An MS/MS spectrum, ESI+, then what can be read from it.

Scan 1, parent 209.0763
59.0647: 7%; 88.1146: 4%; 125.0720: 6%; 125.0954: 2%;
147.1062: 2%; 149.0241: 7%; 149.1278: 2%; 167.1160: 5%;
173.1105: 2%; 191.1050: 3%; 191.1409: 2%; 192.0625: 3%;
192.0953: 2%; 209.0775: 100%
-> No confident formula. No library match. tR 5.9 min.

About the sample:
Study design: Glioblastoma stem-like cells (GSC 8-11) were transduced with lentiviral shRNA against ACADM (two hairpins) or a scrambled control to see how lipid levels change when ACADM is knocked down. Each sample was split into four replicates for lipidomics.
Sample: material: standard lipid mix; run type: standard
Project: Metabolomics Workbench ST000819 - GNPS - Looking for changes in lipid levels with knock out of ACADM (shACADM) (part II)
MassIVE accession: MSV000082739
